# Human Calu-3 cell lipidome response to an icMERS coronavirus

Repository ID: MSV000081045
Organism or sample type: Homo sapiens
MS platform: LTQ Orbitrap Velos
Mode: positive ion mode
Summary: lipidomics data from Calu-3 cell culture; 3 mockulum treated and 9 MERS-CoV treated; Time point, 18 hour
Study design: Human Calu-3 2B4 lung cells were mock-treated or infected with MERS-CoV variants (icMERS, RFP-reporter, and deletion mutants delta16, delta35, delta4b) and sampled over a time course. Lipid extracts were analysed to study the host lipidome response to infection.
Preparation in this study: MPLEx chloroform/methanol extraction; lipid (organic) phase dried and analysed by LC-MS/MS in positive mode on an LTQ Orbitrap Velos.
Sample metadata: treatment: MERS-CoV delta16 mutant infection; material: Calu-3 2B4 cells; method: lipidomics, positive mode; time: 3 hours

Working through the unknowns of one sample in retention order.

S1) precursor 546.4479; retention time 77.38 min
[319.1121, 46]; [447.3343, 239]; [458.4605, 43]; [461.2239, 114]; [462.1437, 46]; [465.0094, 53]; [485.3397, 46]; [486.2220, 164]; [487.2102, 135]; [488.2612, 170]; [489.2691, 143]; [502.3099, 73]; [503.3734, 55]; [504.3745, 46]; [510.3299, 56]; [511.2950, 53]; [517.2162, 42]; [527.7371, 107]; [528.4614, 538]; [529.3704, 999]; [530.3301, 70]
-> Tentative composition C34H60NO4+. A better scan would help confirm this. Much of the strong signal is not assigned to this ion.

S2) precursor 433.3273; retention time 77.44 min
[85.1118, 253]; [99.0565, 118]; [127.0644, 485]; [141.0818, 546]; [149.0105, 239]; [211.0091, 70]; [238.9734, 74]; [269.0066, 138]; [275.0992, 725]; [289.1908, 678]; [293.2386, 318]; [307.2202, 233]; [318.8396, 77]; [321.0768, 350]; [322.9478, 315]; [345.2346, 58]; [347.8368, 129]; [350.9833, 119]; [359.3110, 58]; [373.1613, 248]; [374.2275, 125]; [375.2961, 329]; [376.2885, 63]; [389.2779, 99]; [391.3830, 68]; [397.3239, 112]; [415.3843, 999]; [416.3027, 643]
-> Tentative composition C27H45O4+. A better scan would help confirm this. Much of the strong signal is not assigned to this ion.

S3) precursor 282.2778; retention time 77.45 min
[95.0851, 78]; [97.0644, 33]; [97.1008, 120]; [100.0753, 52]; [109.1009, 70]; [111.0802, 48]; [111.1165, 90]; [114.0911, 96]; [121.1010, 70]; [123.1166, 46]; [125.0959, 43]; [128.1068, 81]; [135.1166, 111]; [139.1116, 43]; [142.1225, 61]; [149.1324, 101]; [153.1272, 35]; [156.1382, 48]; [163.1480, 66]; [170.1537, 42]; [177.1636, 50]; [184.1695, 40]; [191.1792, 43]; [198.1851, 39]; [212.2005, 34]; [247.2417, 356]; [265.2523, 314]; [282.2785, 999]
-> A weak lead: FA 18:1 amide, C18H35NO, [M+H]+.
Fragment ions: 282.2785 precursor; 265.2523 C18H33O+ loss of NH3; 247.2417 C18H31+ loss of H2O + NH3; 212.2005 C13H26NO+ loss of C5H10; 198.1851 C12H24NO+ loss of C6H12; 184.1695 C11H22NO+ loss of C7H14; 170.1537 C10H20NO+ loss of C8H16; 156.1382 C9H18NO+ loss of C9H18; 153.1272 C10H17O+ loss of C8H19N; 149.1324 C11H17+ loss of C7H19NO; 142.1225 C8H16NO+ loss of C10H20; 139.1116 C9H15O+ loss of C9H21N; 135.1166 C10H15+ loss of C8H21NO; 128.1068 C7H14NO+ loss of C11H22; 125.0959 C8H13O+ loss of C10H23N; 123.1166 C9H15+ loss of C9H21NO; 121.1010 C9H13+ loss of C9H23NO; 114.0911 C6H12NO+ loss of C12H24; 111.1165 C8H15+ loss of C10H21NO; 111.0802 C7H11O+ loss of C11H25N; 109.1009 C8H13+ loss of C10H23NO; 100.0753 C5H10NO+ loss of C13H26; 97.1008 C7H13+ loss of C11H23NO; 97.0644 C6H9O+ loss of C12H27N; 95.0851 C7H11+ loss of C11H25NO

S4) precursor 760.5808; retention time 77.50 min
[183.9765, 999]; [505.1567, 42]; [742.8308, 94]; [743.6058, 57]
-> Tentative composition C42H83NO8P+. Class: Glycerophospholipids. A better scan would help confirm this.

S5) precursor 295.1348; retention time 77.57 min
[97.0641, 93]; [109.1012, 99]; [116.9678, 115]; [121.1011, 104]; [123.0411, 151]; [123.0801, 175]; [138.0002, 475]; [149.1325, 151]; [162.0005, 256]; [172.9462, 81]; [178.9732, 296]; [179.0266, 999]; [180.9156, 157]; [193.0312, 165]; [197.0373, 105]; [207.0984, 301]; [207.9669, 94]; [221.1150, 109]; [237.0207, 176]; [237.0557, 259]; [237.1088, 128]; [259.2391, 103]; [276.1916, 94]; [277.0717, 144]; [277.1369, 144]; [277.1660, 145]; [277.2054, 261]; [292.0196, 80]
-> Fragments with one fitting formula: 149.1325 C11H17+, 123.0801 C8H11O+, 121.1011 C9H13+, 109.1012 C8H13+. No formula scored well. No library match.

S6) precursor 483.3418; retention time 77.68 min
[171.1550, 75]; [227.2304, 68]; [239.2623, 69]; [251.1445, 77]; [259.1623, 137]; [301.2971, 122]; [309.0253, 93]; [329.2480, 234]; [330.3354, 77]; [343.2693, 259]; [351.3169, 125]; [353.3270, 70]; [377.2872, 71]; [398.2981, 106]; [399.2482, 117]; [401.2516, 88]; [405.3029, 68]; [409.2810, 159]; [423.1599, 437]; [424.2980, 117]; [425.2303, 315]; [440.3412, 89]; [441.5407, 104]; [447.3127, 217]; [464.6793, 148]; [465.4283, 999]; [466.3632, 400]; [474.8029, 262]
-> Tentative composition C29H48NaO4+. This ion alone may not settle the call.

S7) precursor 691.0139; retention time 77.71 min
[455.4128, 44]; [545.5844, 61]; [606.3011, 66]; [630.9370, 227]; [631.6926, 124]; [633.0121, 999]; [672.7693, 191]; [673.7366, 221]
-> Likely inorganic or metal-containing ion. A better scan would help confirm this.

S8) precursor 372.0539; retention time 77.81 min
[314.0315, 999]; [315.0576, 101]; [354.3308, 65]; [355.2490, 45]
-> Likely inorganic or metal-containing ion. A better scan would help confirm this.

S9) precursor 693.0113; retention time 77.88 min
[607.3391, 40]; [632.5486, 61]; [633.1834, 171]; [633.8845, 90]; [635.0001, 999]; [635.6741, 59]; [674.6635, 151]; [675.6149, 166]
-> Likely inorganic or metal-containing ion. A better scan would help confirm this.

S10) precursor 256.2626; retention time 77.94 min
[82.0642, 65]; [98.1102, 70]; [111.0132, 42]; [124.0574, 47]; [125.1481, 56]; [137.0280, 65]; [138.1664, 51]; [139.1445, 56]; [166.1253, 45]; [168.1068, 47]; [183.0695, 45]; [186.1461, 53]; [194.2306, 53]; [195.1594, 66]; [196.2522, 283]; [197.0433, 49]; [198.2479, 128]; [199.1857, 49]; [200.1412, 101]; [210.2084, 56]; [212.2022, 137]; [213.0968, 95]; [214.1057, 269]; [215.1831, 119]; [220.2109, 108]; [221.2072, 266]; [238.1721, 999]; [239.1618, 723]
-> Tentative composition C16H34NO+. A better scan would help confirm this. Much of the strong signal is not assigned to this ion.

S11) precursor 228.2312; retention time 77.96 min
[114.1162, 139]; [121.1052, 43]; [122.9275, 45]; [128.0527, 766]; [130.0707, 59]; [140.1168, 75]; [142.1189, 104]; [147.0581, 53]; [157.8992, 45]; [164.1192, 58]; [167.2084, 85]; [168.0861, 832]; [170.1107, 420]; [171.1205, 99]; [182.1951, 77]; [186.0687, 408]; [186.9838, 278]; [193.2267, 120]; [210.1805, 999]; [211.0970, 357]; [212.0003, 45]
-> Tentative composition C14H30NO+. A better scan would help confirm this. Much of the strong signal is not assigned to this ion.

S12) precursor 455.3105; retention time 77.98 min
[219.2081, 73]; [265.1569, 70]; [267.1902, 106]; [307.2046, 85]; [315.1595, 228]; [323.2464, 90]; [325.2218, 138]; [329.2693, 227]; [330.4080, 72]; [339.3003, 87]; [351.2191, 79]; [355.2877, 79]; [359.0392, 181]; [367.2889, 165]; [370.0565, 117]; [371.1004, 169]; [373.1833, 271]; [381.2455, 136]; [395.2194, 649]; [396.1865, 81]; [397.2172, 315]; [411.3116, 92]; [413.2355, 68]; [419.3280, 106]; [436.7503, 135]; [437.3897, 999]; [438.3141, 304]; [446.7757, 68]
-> Tentative composition C27H44NaO4+. This ion alone may not settle the call.

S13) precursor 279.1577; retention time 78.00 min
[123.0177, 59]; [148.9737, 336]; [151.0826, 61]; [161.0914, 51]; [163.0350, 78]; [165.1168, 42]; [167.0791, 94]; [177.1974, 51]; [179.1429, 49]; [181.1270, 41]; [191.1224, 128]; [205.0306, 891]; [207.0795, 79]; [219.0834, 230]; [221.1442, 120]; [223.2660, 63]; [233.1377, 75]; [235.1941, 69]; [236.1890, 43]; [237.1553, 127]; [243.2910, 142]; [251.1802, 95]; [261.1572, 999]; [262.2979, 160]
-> Tentative composition C16H23O4+. A better scan would help confirm this. Much of the strong signal is not assigned to this ion.

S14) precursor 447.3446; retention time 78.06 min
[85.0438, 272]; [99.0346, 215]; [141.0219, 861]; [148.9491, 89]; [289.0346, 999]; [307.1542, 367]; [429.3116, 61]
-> Tentative composition C28H47O4+. A better scan would help confirm this. Much of the strong signal is not assigned to this ion.

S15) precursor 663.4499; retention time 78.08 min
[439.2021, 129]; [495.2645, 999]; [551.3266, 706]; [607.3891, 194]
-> [M+H]+ of C42H63O4P; best candidate, uncertain: Tris(2,4-di-tert-butylphenyl)phosphate, CC(C)(C)c1ccc(OP(=O)(Oc2ccc(C(C)(C)C)cc2C(C)(C)C)Oc2ccc(C(C)(C)C)cc2C(C)(C)C)c(C(C)(C)C)c1. Class: Organic phosphoric acids and derivatives.
Structure candidates for C42H63O4P [M+H]+, most likely first: Tris(2,4-di-tert-butylphenyl)phosphate, CC(C)(C)c1ccc(OP(=O)(Oc2ccc(C(C)(C)C)cc2C(C)(C)C)Oc2ccc(C(C)(C)C)cc2C(C)(C)C)c(C(C)(C)C)c1 (0.54); tris(3,5-ditert-butylphenyl) phosphate, CC(C)(C)c1cc(OP(=O)(Oc2cc(C(C)(C)C)cc(C(C)(C)C)c2)Oc2cc(C(C)(C)C)cc(C(C)(C)C)c2)cc(C(C)(C)C)c1 (0.04); none of these (0.42)
Fragment ions: 607.3891 C38H56O4P+ loss of C4H8; 551.3266 C34H48O4P+ loss of C8H16; 495.2645 C30H40O4P+ loss of C12H24; 439.2021 C26H32O4P+

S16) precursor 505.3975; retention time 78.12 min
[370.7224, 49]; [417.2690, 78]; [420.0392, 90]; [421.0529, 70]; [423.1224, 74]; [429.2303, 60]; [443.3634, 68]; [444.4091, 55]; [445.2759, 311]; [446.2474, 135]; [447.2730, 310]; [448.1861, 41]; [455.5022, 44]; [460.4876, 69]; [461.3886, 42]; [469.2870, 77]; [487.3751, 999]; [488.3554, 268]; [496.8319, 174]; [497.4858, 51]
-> Tentative composition C30H53N2O4+. A better scan would help confirm this. Much of the strong signal is not assigned to this ion.

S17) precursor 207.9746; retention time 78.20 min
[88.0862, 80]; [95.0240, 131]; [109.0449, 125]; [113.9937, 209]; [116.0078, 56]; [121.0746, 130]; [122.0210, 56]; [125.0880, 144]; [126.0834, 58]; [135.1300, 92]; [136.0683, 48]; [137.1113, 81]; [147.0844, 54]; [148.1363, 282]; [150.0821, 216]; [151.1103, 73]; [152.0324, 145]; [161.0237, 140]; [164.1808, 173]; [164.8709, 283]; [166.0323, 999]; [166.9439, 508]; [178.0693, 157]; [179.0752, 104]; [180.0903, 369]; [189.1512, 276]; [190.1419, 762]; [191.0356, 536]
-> No formula scored well. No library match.

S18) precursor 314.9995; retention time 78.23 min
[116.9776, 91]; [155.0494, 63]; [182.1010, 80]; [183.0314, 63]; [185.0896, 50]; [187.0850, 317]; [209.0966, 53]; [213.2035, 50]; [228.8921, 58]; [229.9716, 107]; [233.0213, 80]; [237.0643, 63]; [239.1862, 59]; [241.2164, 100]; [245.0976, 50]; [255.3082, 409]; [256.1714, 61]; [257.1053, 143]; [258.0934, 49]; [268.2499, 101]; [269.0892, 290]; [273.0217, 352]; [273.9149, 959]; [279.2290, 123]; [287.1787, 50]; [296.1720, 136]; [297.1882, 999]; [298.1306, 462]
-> Likely inorganic or metal-containing ion. A better scan would help confirm this.

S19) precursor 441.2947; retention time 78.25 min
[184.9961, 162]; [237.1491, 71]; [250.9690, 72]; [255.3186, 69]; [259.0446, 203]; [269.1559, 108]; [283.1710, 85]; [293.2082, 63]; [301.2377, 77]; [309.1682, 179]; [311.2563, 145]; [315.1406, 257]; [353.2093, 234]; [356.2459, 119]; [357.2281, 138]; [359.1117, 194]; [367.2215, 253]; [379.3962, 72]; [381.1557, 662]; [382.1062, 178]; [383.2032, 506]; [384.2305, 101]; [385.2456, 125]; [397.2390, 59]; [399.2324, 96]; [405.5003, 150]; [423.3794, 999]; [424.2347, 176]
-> Tentative composition C26H42NaO4+. This ion alone may not settle the call.
